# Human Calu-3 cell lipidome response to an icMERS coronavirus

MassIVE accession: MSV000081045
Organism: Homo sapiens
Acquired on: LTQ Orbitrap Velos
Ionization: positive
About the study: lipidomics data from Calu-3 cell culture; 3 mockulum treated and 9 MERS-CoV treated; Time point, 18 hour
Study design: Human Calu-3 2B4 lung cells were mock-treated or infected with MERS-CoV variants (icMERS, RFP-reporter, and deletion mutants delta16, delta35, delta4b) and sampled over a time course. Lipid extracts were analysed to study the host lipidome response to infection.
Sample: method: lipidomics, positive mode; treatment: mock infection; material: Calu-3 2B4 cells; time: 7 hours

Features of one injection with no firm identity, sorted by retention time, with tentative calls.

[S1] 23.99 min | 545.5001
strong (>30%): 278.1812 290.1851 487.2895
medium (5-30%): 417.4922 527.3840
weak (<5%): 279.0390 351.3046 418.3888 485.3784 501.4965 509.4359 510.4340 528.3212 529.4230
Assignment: Best ion formula, uncertain: C33H66N2NaO2+. Another ion of the same compound would help confirm this. Some main peaks are unassigned, so the spectrum may be mixed.

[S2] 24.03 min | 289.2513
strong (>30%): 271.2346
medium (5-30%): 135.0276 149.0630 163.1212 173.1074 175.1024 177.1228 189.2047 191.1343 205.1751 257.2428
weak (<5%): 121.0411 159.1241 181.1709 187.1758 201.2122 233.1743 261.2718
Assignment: The ion is C20H33O+. A better scan would help confirm this. Some main peaks are unassigned, so the spectrum may be mixed.

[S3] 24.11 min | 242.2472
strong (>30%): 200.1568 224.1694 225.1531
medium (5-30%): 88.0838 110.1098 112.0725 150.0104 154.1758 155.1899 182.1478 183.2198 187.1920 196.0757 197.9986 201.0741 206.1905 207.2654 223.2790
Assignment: Best ion formula, uncertain: C15H32NO+. A better scan would help confirm this. Some main peaks are unassigned, so the spectrum may be mixed.

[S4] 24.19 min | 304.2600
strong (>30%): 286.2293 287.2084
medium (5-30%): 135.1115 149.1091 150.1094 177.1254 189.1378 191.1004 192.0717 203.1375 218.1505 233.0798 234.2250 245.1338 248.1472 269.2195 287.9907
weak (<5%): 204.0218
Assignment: The ion is C18H35NNaO+. Another ion of the same compound would help confirm this. Some main peaks are unassigned, so the spectrum may be mixed.

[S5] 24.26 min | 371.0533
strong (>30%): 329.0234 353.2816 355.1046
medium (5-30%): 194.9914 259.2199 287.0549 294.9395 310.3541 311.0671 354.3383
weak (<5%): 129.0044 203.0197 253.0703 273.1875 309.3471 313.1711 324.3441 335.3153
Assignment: Likely metal adduct ion. A better scan would help confirm this. Confidence 0.76.

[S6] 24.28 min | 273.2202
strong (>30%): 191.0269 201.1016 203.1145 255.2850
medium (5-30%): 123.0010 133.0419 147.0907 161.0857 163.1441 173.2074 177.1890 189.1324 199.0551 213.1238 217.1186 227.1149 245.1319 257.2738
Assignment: Best ion formula, uncertain: C19H29O+. Possibly formed in the source. Some main peaks are unassigned, so the spectrum may be mixed.

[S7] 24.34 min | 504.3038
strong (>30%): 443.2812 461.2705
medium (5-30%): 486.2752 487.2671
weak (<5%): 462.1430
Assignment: Best ion formula, uncertain: C23H48NNaO7P+.

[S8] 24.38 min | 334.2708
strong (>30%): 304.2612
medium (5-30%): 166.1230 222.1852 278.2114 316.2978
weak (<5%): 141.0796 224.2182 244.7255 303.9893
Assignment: Neutral losses: CH2O to 304.2612.

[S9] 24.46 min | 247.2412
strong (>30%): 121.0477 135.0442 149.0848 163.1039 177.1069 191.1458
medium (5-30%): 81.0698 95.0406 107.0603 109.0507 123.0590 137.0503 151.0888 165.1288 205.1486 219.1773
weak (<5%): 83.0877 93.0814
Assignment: The ion is C18H31+. A better scan would help confirm this. Some main peaks are unassigned, so the spectrum may be mixed.

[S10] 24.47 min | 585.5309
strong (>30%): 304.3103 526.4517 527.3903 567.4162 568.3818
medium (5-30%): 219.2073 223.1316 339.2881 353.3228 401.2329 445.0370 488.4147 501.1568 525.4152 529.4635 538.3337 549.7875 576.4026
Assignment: The ion is C36H70N2NaO2+. Another ion of the same compound would help confirm this.

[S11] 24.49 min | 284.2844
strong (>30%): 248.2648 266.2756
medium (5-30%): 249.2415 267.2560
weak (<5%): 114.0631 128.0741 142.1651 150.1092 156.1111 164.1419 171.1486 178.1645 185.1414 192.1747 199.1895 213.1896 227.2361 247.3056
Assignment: Neutral losses: H2O to 266.2756, 2 H2O to 248.2648.

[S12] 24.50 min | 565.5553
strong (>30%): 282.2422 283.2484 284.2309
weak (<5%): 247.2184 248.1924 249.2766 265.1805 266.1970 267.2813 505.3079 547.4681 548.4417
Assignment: Best ion formula, uncertain: C36H71N2O2+. The selected precursor is its M+2 isotope peak.

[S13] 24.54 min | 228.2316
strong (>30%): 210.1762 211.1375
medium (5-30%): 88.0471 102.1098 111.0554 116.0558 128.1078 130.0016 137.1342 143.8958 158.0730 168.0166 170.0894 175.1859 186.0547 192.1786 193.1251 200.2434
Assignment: Best ion formula, uncertain: C14H30NO+. Some main peaks are unassigned, so the spectrum may be mixed.

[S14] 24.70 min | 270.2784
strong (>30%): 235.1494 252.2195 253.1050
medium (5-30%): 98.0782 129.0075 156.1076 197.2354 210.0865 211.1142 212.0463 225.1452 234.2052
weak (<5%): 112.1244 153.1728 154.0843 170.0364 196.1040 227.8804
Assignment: Best ion formula, uncertain: C17H36NO+. A better scan would help confirm this.

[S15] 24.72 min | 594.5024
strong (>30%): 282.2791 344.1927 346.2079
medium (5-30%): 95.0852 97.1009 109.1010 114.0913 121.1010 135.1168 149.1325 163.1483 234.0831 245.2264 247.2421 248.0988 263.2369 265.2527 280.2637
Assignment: By mass alone: 163.1483 C12H19+, 149.1325 C11H17+, 135.1168 C10H15+, 121.1010 C9H13+, 114.0913 C6H12NO+, 109.1010 C8H13+, 97.1009 C7H13+, 95.0852 C7H11+.

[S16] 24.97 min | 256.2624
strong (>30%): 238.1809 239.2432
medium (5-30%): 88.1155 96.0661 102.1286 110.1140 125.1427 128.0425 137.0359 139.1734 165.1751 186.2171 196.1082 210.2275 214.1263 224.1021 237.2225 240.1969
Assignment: Best ion formula, uncertain: C16H34NO+. A better scan would help confirm this. Some main peaks are unassigned, so the spectrum may be mixed.

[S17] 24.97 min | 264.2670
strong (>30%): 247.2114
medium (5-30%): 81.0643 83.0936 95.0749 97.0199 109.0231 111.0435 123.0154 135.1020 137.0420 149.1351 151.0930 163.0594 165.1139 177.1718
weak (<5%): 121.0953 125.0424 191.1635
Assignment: Best ion formula, uncertain: C18H34N+. A better scan would help confirm this. Some main peaks are unassigned, so the spectrum may be mixed.

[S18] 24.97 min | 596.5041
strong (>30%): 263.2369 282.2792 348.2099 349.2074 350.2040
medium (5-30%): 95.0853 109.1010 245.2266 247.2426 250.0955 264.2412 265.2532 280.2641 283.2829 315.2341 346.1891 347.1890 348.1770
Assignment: By mass alone: 109.1010 C8H13+, 95.0853 C7H11+.

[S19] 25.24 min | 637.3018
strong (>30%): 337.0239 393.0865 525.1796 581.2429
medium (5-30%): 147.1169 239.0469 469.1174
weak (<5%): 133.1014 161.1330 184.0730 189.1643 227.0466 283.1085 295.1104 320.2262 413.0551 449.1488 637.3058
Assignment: Best ion formula, uncertain: C33H51O8P2+. Confidence 0.58.
Structure candidates for C33H50O8P2 [M+H]+, most likely first: 0.28 CC(C)(C)c1ccc(OP2(=O)OCC3(CO2)COP(=O)(Oc2ccc(C(C)(C)C)cc2C(C)(C)C)OC3)c(C(C)(C)C)c1; 0.72 other
Peak assignments: 637.3058 C33H51O8P2+ (precursor); 581.2429 C29H43O8P2+ loss of C4H8; 525.1796 C25H35O8P2+; 469.1174 C21H27O8P2+; 393.0865 C15H23O8P2+; 337.0239 C11H15O8P2+; 239.0469 C11H12O4P+; 147.1169 C11H15+

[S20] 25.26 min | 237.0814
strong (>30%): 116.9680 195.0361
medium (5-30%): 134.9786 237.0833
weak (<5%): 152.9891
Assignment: Reads as calcium adduct ion (CaC8H21O3S+). Confidence 0.93.

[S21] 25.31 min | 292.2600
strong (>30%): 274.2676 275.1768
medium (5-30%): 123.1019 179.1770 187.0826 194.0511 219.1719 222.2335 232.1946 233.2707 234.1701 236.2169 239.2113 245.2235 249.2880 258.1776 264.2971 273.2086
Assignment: Best ion formula, uncertain: C17H35NNaO+. Another ion of the same compound would help confirm this. Some main peaks are unassigned, so the spectrum may be mixed.

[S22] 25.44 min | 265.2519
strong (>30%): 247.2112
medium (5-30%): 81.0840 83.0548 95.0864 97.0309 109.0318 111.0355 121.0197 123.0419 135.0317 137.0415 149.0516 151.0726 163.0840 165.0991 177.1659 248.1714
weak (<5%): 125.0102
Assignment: The ion is C18H33O+. A better scan would help confirm this. Some main peaks are unassigned, so the spectrum may be mixed.

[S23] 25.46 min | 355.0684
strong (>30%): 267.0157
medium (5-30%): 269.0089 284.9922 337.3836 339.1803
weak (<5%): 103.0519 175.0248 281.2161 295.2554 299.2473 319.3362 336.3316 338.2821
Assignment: Likely siloxane background ion. A better scan would help confirm this. Confidence 0.93.

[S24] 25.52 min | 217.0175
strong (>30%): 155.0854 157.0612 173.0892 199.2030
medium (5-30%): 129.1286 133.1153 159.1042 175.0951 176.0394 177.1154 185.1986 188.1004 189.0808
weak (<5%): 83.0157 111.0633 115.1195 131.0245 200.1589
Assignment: Unassigned.

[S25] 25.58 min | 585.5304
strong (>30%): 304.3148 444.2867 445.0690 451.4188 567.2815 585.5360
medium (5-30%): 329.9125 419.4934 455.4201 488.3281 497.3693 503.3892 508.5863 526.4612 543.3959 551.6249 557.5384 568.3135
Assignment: The ion is C36H70N2NaO2+. Another ion of the same compound would help confirm this. Some main peaks are unassigned, so the spectrum may be mixed.
